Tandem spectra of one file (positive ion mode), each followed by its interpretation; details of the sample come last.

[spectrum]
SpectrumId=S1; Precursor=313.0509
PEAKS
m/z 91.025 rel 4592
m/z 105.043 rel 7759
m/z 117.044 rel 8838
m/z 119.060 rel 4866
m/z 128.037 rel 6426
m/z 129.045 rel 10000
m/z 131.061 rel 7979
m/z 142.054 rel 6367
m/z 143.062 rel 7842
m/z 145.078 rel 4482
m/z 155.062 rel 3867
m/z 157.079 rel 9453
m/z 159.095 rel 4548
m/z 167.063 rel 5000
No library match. Tentative formulas, best first: C12H13N2O6S+ 0.34. RT = 175 s

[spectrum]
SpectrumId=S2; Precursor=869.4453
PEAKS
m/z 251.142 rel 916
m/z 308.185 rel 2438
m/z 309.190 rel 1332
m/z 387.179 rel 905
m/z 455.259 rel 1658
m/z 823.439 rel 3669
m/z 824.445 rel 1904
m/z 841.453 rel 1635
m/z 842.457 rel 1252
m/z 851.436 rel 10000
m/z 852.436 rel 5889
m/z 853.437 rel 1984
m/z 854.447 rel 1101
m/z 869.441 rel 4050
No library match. Formula: undetermined. Mass differences fit H2O to 851.436, CO to 841.453, CH2O2 to 823.439. RT = 220 s

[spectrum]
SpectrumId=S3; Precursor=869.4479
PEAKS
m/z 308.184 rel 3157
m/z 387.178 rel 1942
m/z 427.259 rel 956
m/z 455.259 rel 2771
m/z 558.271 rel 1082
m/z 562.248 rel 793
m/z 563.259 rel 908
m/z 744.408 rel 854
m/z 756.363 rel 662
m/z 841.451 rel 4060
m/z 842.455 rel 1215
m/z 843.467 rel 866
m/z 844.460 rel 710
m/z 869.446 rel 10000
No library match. Formula: undetermined. Mass differences fit CO to 841.451. RT = 272 s

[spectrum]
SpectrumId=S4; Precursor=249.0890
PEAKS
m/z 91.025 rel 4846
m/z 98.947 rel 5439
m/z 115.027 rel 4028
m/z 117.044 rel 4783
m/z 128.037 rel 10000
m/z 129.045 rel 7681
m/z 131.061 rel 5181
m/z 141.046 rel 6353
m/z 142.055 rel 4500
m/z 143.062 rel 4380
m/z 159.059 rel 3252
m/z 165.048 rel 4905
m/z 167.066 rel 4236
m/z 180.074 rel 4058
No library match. Formula: undetermined. Mass differences fit C5H8O4 to 117.044. RT = 299 s

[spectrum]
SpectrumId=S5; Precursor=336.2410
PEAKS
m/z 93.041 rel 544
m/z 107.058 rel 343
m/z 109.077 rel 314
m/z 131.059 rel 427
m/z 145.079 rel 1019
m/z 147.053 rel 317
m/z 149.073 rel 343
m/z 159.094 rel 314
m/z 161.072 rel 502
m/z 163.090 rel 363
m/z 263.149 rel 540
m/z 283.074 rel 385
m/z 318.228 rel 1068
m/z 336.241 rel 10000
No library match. Formula: undetermined. Mass differences fit H2O to 318.228. By mass alone: 109.077 C6H9N2+. RT = 301 s

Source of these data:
Organism or sample type: Cyanobacteria
Instrument: maXis
This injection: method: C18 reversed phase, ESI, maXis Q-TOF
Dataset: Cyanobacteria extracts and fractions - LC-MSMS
Keywords: Cyanobacteria
